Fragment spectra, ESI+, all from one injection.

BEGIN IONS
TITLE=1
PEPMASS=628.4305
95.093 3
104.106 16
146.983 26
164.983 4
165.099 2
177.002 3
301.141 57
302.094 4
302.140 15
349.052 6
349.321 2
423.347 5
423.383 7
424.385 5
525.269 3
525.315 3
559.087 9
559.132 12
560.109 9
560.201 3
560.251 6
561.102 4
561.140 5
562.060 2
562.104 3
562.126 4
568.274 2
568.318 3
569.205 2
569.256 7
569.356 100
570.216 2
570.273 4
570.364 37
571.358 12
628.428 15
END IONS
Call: C32H64NNaO7P+; most likely C32H64NO7P as [M+Na]+. No structure assigned. Likely class: Glycerophospholipids. tR 458 s.
Annotated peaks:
- 104.106 C5H14NO+
- 569.356 C29H55NaO7P+ (loss of C3H9N)
- 628.428 C32H64NNaO7P+ (precursor)

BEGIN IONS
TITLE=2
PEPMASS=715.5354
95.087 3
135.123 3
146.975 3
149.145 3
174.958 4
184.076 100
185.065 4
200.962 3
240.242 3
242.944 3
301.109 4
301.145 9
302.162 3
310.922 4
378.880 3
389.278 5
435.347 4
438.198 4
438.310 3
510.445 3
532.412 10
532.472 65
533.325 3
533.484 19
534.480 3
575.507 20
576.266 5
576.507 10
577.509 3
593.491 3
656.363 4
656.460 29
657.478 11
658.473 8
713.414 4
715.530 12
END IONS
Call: Tentative composition C39H76N2O7P+. tR 476 s.
Annotated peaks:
- 184.076 C12H10NO+
- 532.412 C29H59NO5P+
- 532.472 C34H62NO3+
- 656.460 C36H67NO7P+ (loss of C3H9N)
- 715.530 C39H76N2O7P+ (precursor)

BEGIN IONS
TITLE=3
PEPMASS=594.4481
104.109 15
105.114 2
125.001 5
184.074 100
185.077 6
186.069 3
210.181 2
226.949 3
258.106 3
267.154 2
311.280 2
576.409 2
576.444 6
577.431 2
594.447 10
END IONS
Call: Probably LPC 23:0, C31H64NO7P, as [M+H]+. tR 476 s.
Annotated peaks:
- 125.001 C2H6O4P+
- 594.447 C31H65NO7P+ (precursor)

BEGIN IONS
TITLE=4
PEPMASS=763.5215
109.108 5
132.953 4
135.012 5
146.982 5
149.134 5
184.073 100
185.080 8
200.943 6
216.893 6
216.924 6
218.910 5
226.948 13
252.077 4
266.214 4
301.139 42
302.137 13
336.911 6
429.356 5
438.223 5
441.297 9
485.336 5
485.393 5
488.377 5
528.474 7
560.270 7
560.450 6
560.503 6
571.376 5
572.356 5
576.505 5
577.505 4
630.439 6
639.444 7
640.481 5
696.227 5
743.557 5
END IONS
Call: C39H76N2O10P+; most likely C39H72NO10P as [M+NH4]+. No structure assigned. tR 512 s.
Annotated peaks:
- 184.073 C5H15NO4P+
- 185.080 C9H13O4+
- 200.943 C2H2O9P+
- 252.077 C12H15NO3P+
- 429.356 C25H49O5+
- 438.223 C19H37NO8P+
- 485.393 C27H53N2O5+
- 560.450 C31H62NO7+
- 560.503 C36H66NO3+
- 572.356 C26H55NO10P+
- 630.439 C37H60NO7+

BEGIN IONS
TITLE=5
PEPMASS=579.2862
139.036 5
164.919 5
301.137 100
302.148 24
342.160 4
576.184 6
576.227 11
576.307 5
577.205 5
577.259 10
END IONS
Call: Tentative composition C32H44NaO8+. A better scan would help confirm this. Much of the strong signal is not assigned to this ion. tR 540 s.

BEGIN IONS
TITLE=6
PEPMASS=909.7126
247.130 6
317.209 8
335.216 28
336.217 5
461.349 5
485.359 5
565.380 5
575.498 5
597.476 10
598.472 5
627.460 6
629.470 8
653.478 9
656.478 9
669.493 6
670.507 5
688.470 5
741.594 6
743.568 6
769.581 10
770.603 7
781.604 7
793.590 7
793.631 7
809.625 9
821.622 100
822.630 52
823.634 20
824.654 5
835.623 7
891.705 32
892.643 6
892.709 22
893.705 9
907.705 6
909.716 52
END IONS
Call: Tentative composition C55H98NaO8+. tR 552 s.
Annotated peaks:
- 461.349 C25H49O7+
- 597.476 C35H65O7+
- 629.470 C37H66NaO6+
- 653.478 C39H66NaO6+
- 741.594 C45H82NaO6+
- 793.590 C48H82NaO7+
- 793.631 C49H86NaO6+
- 809.625 C49H86NaO7+
- 821.622 C50H86NaO7+ (loss of C5H12O)
- 891.705 C55H96NaO7+ (loss of H2O)
- 909.716 C55H98NaO8+ (precursor)

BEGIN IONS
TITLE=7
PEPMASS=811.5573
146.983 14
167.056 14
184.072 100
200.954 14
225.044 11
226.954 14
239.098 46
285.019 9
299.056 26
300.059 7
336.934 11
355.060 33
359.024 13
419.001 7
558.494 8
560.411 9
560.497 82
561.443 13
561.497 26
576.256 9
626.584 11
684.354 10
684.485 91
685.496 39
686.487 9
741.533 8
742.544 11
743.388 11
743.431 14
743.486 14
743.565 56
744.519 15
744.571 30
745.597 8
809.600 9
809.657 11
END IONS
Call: C44H80N2O9P+; most likely C44H76NO9P as [M+NH4]+. No structure assigned. tR 556 s.
Annotated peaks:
- 146.983 C4H4O4P+
- 184.072 C5H15NO4P+
- 626.584 C42H76NO2+
- 744.519 C40H75NO9P+ (loss of C4H5N)

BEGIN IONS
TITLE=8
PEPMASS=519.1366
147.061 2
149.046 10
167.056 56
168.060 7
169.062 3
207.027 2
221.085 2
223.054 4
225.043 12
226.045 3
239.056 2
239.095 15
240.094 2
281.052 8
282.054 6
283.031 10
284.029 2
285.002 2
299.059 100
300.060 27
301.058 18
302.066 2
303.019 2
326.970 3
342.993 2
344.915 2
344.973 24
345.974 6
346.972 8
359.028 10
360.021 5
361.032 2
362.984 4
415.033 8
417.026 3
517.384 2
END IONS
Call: Likely siloxane background ion. tR 558 s.

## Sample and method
Source given for the study: animalia
Instrument: maXis
Preparation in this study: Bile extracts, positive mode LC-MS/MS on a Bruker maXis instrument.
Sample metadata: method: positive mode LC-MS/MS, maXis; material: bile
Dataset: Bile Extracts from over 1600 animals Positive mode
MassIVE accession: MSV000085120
